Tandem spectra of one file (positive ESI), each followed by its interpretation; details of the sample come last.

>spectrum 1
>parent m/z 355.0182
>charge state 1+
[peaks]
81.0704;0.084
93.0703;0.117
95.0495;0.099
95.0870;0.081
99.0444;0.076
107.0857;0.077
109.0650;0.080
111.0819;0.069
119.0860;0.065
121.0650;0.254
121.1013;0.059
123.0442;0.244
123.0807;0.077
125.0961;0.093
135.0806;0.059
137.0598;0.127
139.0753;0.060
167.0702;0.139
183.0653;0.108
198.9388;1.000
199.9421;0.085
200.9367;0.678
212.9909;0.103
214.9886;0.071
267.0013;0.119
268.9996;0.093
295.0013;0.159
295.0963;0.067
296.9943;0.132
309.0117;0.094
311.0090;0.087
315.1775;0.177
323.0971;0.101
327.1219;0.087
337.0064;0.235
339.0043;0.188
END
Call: C15H16BrO5+; most likely C15H15BrO5 as [M+H]+. No structure assigned. Retention 212 s.
Peaks:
- 81.0704 C6H9+
- 93.0703 C7H9+
- 95.0495 C6H7O+
- 99.0444 C5H7O2+
- 107.0857 C8H11+
- 109.0650 C7H9O+
- 119.0860 C9H11+
- 121.0650 C8H9O+
- 121.1013 C9H13+
- 123.0442 C7H7O2+
- 123.0807 C8H11O+
- 125.0961 C8H13O+
- 135.0806 C9H11O+
- 137.0598 C8H9O2+
- 139.0753 C8H11O2+
- 167.0702 C9H11O3+
- 183.0653 C9H11O4+
- 198.9388 C7H4BrO2+
- 212.9909 C9H10BrO+
- 267.0013 C12H12BrO2+ (loss of C3H4O3)
- 309.0117 C14H14BrO3+ (loss of CH2O2)
- 337.0064 C15H14BrO4+ (loss of H2O)

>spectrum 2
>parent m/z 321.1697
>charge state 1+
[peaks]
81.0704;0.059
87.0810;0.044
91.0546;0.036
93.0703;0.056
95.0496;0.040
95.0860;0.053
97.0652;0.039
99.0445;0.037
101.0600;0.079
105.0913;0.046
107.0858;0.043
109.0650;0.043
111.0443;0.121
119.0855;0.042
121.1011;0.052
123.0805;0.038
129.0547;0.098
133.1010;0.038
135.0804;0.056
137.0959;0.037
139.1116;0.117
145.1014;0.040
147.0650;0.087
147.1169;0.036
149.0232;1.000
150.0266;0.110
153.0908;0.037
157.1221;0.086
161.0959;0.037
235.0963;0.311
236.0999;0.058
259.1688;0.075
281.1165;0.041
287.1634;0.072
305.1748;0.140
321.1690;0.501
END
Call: C18H25O5+; most likely C18H24O5 as [M+H]+. No structure assigned. Retention 240 s.
Peaks:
- 81.0704 C6H9+
- 87.0810 C5H11O+
- 93.0703 C7H9+
- 95.0860 C7H11+
- 101.0600 C5H9O2+
- 105.0913 C5H13O2+
- 107.0858 C8H11+
- 109.0650 C7H9O+
- 111.0443 C6H7O2+
- 119.0855 C9H11+
- 121.1011 C9H13+
- 129.0547 C6H9O3+
- 135.0804 C9H11O+
- 139.1116 C9H15O+
- 147.0650 C6H11O4+
- 149.0232 C8H5O3+
- 157.1221 C9H17O2+
- 235.0963 C13H15O4+ (loss of C5H10O)
- 259.1688 C17H23O2+ (loss of CH2O3)
- 321.1690 precursor

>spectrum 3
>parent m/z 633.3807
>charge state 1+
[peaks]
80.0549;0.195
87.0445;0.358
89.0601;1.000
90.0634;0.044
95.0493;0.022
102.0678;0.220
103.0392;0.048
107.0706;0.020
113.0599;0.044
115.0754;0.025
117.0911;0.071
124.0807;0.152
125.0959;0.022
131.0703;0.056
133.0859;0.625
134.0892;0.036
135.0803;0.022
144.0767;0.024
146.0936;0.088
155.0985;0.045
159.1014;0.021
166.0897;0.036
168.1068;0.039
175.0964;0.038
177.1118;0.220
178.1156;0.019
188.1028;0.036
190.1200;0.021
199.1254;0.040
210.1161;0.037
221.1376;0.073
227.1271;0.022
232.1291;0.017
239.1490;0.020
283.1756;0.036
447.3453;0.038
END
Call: By mass alone: 131.0703 C6H11O3+, 117.0911 C6H13O2+, 89.0601 C4H9O2+, 87.0445 C4H7O2+. Retention 242 s.

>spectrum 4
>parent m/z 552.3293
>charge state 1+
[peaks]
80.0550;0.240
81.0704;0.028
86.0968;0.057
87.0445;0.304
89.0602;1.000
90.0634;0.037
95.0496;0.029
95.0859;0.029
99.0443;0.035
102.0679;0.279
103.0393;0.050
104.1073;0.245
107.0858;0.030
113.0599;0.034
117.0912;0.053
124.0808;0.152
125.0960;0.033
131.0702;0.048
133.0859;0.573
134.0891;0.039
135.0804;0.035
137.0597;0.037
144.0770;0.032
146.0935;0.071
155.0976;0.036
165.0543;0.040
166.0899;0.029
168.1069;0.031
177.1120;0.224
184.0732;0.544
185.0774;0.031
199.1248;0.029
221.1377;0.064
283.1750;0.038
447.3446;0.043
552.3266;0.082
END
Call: Tentatively the lipid LPC 18:2;O2 (C26H50NO9P, [M+H]+). This scan alone may not settle the call. Retention 235 s.
Peaks:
- 86.0968 C5H12N+
- 87.0445 C4H7O2+
- 89.0602 C4H9O2+
- 103.0393 C4H7O3+
- 104.1073 C5H14NO+
- 117.0912 C6H13O2+
- 131.0702 C6H11O3+
- 177.1120 C8H17O4+
- 184.0732 C5H15NO4P+
- 221.1377 C10H21O5+
- 552.3266 precursor

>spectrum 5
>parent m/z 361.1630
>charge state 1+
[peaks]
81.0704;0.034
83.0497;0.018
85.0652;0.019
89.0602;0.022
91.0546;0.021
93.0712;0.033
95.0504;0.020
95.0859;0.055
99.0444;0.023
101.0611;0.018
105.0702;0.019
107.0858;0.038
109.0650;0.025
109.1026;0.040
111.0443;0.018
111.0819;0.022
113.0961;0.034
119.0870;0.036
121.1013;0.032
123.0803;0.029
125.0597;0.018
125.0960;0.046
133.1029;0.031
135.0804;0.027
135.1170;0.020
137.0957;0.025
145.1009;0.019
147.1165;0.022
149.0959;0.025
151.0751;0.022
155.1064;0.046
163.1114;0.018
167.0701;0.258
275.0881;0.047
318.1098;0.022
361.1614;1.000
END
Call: Tentative composition C18H26NaO6+. This ion alone may not settle the call. Retention 241 s.
Peaks:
- 81.0704 C6H9+
- 83.0497 C5H7O+
- 85.0652 C5H9O+
- 89.0602 C4H9O2+
- 91.0546 C7H7+
- 95.0859 C7H11+
- 99.0444 C5H7O2+
- 105.0702 C8H9+
- 107.0858 C8H11+
- 109.0650 C7H9O+
- 111.0443 C6H7O2+
- 113.0961 C7H13O+
- 121.1013 C9H13+
- 123.0803 C8H11O+
- 125.0597 C7H9O2+
- 125.0960 C8H13O+
- 135.0804 C9H11O+
- 135.1170 C10H15+
- 137.0957 C9H13O+
- 145.1009 C11H13+
- 147.1165 C11H15+
- 149.0959 C10H13O+
- 151.0751 C9H11O2+
- 155.1064 C9H15O2+
- 163.1114 C11H15O+
- 167.0701 C9H11O3+
- 275.0881 C13H16NaO5+ (loss of C5H10O)
- 361.1614 precursor

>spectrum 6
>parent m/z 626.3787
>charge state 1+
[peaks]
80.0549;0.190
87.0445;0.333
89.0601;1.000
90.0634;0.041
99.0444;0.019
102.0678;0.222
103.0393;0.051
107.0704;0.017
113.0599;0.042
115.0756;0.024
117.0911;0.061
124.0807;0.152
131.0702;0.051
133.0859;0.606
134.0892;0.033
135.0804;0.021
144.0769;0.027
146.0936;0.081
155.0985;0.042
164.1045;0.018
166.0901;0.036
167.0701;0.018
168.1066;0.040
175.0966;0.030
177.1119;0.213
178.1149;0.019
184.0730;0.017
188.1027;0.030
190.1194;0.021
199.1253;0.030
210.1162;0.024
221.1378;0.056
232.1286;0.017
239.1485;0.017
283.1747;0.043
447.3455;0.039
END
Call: By mass alone: 117.0911 C6H13O2+, 103.0393 C4H7O3+, 89.0601 C4H9O2+, 87.0445 C4H7O2+. Retention 236 s.

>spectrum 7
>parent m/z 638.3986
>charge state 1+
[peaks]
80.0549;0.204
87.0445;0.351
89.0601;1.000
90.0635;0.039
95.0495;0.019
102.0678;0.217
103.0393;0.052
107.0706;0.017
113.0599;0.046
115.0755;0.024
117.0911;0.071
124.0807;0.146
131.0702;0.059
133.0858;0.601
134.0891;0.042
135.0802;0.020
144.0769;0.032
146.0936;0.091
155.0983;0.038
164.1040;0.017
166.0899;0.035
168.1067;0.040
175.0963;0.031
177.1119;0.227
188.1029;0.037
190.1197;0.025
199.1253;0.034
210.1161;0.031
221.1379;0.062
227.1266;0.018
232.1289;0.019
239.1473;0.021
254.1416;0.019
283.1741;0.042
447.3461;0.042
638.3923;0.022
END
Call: C27H60NO15+; most likely C27H56O15 as [M+NH4]+. No structure assigned. Retention 242 s.
Chance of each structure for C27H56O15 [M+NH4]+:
- OCCOCCOCCOCCOCCOCCOCC(O)COCCOCCOCCOCCOCCOCCO (in silico): 11%
- COC(O)COCCOCCOCCOCCOCCOCCOCCOCCOCCOCCOCCOCCO: 4%
- none of these: 85%
Peaks:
- 87.0445 C4H7O2+
- 89.0601 C4H9O2+
- 103.0393 C4H7O3+
- 113.0599 C6H9O2+
- 117.0911 C6H13O2+
- 131.0702 C6H11O3+
- 177.1119 C8H17O4+
- 221.1379 C10H21O5+
- 638.3923 precursor

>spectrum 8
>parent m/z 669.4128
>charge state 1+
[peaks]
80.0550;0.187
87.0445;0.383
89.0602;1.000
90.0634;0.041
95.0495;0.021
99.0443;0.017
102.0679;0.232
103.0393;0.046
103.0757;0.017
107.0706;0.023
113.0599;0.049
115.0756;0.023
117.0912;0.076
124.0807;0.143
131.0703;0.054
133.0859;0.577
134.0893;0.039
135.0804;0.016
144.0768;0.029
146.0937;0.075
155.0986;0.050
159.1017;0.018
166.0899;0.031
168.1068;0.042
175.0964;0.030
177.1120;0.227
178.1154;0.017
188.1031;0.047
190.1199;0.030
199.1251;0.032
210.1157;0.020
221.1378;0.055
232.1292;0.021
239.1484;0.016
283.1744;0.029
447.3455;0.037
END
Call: By mass alone: 117.0912 C6H13O2+, 89.0602 C4H9O2+, 87.0445 C4H7O2+. Retention 242 s.

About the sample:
Listed for the study as a whole: Homo sapiens, environmental samples
Instrument: Orbitrap (Q-Exactive)
Preparation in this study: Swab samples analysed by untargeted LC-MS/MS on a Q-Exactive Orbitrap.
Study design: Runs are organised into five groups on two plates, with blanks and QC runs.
Material: swab
